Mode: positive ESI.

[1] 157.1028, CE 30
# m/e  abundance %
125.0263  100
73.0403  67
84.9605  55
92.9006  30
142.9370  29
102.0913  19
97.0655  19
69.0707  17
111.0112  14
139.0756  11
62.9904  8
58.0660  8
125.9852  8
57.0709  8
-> No confident match or formula. Observed at 1032 s.

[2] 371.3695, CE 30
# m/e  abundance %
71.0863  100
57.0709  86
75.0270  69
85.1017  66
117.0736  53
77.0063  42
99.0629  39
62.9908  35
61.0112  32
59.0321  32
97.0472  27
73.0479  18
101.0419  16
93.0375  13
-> Low-mass fragments fit 85.1017 C6H13+, 71.0863 C5H11+. Observed at 1033 s.

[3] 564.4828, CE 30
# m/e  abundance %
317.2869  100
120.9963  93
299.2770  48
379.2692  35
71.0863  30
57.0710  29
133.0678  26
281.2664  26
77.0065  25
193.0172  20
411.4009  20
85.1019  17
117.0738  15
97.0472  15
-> Low-mass fragments fit 85.1019 C6H13+, 71.0863 C5H11+. Observed at 1037 s.

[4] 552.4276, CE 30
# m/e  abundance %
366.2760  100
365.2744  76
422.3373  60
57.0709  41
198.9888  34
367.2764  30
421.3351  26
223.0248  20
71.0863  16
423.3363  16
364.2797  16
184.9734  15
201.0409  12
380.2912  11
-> Low-mass fragments fit 71.0863 C5H11+. Observed at 1031 s.

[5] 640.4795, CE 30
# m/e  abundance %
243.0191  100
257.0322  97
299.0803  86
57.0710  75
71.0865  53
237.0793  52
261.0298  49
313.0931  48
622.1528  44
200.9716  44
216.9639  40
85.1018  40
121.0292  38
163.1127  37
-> Low-mass fragments fit 163.1127 C11H15O+, 85.1018 C6H13+. Observed at 1029 s.

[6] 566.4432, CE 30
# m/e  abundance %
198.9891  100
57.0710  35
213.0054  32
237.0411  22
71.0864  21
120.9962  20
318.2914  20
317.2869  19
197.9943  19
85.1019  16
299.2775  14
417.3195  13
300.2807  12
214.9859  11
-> Low-mass fragments fit 85.1019 C6H13+. Observed at 1032 s.

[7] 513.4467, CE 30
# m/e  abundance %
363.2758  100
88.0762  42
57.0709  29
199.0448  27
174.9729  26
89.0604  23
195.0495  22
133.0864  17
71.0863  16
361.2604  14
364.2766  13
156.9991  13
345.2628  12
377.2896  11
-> Low-mass fragments fit 133.0864 C6H13O3+, 89.0604 C4H9O2+, 88.0762 C4H10NO+, 71.0863 C5H11+. Observed at 1032 s.

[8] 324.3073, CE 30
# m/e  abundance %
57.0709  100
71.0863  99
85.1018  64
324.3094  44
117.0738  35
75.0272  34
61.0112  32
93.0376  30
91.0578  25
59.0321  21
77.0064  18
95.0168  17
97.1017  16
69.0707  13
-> Low-mass fragments fit 97.1017 C7H13+, 85.1018 C6H13+, 71.0863 C5H11+, 69.0707 C5H9+. Observed at 1034 s.

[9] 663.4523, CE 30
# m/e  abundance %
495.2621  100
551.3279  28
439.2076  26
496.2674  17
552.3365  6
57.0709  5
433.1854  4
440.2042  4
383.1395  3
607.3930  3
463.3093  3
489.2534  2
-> Ion formula probably C42H64O4P+. This ion alone may not settle the call. Observed at 1035 s.

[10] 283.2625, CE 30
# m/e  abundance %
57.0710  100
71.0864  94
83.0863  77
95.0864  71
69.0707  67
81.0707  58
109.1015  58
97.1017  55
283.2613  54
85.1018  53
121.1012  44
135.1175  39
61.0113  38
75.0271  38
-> Low-mass fragments fit 109.1015 C8H13+, 97.1017 C7H13+, 95.0864 C7H11+, 85.1018 C6H13+, 83.0863 C6H11+, 81.0707 C6H9+. Observed at 1032 s.

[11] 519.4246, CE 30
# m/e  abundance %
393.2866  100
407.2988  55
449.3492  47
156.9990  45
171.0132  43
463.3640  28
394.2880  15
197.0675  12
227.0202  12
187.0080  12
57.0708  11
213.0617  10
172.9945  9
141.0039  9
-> Mass differences fit C4H8 to 463.3640. Observed at 1031 s.

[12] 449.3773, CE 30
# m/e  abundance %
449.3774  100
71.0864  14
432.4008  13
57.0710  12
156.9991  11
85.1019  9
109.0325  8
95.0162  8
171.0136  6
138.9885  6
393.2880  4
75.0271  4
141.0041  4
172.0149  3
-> Low-mass fragments fit 85.1019 C6H13+. Observed at 1036 s.

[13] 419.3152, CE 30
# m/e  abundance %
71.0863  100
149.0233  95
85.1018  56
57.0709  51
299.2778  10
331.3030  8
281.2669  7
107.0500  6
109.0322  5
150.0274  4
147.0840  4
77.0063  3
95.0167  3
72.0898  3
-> Low-mass fragments fit 107.0500 C7H7O+, 85.1018 C6H13+, 71.0863 C5H11+. Observed at 1036 s.

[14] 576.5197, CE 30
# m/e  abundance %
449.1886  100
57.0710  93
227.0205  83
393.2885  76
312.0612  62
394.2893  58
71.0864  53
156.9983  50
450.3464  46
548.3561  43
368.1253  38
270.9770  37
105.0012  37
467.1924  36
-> No annotation. Observed at 1034 s.

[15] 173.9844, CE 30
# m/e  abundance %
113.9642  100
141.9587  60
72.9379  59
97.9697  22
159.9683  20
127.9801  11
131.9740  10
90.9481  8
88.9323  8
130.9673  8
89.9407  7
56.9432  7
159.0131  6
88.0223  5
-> Likely inorganic or metal-containing ion. (p = 0.80). Observed at 1033 s.

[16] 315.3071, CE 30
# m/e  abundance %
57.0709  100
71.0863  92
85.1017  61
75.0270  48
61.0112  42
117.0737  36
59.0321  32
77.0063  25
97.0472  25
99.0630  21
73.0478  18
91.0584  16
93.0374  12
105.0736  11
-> Low-mass fragments fit 85.1017 C6H13+, 71.0863 C5H11+. Observed at 1030 s.

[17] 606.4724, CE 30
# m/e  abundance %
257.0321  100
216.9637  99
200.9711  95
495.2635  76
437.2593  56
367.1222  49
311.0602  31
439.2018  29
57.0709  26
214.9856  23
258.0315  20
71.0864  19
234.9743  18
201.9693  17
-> Not annotated. Observed at 1033 s.

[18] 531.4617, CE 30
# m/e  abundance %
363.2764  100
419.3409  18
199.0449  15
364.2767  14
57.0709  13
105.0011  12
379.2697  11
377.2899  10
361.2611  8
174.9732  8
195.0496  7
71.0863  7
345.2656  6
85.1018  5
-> Low-mass fragments fit 71.0863 C5H11+. Candidate ion formulas, none certain: C31H63O6+ (score 0.36, explains 35%). Observed at 1030 s.

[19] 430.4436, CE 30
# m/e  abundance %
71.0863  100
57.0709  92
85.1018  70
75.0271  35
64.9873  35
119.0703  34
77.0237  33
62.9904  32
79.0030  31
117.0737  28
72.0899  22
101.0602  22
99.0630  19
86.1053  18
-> Low-mass fragments fit 119.0703 C5H11O3+, 101.0602 C5H9O2+, 85.1018 C6H13+, 77.0237 C2H5O3+, 71.0863 C5H11+. Observed at 1033 s.

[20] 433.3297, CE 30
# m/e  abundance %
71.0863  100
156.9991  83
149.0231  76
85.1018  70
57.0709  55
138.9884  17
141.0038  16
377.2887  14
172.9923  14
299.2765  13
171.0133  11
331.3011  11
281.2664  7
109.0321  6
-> Ion formula probably C27H45O4+. Likely class: Benzene and substituted derivatives. (p = 0.77). Observed at 1030 s.
Peak formulas, by exact mass: 331.3011 C23H39O+ loss of C4H6O3; 149.0231 C8H5O3+; 85.1018 C6H13+; 71.0863 C5H11+; 57.0709 C4H9+

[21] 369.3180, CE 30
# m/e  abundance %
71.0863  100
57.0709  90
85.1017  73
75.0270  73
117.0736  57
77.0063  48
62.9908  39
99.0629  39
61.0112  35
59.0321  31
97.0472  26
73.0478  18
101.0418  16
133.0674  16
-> Ion formula probably C22H42NO3+. What was isolated is the M+1 isotope of that ion. Observed at 1034 s.

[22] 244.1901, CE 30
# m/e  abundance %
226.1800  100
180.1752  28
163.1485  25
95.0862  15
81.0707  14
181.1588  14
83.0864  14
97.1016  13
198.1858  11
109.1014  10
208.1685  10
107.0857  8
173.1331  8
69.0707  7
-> Ion C13H26NO3+, likely [M+H]+ of C13H25NO3; structure open. Likely class: Fatty Acyls. (p = 0.95). Observed at 1034 s.
Structure candidates for C13H25NO3 [M+H]+, most likely first: 0.21 13-amino-13-oxotridecanoic acid, NC(=O)CCCCCCCCCCCC(=O)O (in silico); 0.79 something else
Peak formulas, by exact mass: 198.1858 C12H24NO+ loss of CH2O2; 181.1588 C12H21O+ loss of CH5NO2; 180.1752 C12H22N+ loss of CH2O2 + H2O; 173.1331 C13H17+ loss of H9NO3; 163.1485 C12H19+ loss of CH7NO3; 109.1014 C8H13+ loss of C5H13NO3; 107.0857 C8H11+ loss of C5H15NO3; 97.1016 C7H13+ loss of C6H13NO3; 95.0862 C7H11+ loss of C6H15NO3; 83.0864 C6H11+ loss of C7H15NO3; 81.0707 C6H9+ loss of C7H17NO3; 69.0707 C5H9+ loss of C8H17NO3

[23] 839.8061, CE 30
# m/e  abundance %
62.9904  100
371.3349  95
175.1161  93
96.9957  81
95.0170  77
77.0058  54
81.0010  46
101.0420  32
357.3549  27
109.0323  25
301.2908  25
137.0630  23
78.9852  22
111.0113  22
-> Not annotated. Observed at 1035 s.

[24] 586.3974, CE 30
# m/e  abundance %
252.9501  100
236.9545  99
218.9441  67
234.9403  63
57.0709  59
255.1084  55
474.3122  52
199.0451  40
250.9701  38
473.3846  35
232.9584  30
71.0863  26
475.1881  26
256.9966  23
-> Low-mass fragments fit 71.0863 C5H11+. Observed at 1033 s.

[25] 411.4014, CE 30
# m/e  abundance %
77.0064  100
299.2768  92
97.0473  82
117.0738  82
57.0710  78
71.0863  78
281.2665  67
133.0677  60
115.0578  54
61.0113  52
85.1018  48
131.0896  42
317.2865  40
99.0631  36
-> Low-mass fragments fit 85.1018 C6H13+, 71.0863 C5H11+. Observed at 1037 s.

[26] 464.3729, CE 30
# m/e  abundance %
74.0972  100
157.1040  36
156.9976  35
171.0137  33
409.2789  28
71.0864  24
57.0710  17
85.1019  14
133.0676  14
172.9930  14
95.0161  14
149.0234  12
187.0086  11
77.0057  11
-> Ion formula probably C28H50NO4+. Some main peaks are unassigned, so the spectrum may be mixed. Observed at 1033 s.

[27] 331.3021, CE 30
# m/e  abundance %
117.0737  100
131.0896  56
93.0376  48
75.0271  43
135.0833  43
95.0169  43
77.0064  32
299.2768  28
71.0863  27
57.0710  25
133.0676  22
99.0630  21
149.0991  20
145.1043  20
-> Mass differences fit CH4O to 299.2768. Low-mass fragments fit 71.0863 C5H11+. Observed at 1031 s.

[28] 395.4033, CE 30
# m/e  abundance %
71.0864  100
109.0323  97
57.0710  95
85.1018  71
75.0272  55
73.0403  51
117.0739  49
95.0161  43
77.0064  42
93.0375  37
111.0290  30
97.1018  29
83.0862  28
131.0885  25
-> Low-mass fragments fit 97.1018 C7H13+, 85.1018 C6H13+, 83.0862 C6H11+, 73.0403 C2H5N2O+. Observed at 1035 s.

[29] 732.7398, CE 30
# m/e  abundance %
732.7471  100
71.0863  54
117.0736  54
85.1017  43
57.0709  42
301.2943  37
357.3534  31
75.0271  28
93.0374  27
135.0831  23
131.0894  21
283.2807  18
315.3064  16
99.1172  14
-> Low-mass fragments fit 99.1172 C7H15+, 85.1017 C6H13+, 71.0863 C5H11+. Candidate ion formulas, none certain: C49H98NS+ (score 0.34, explains 75%). Observed at 1034 s.

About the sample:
Sample origin: Homo sapiens
Acquired on: Agilent 6545 QTOF
Extract: 80% methanol
Strain: MDA-MB-231
Material: breast cancer cells
Genotype: control (empty vector)
This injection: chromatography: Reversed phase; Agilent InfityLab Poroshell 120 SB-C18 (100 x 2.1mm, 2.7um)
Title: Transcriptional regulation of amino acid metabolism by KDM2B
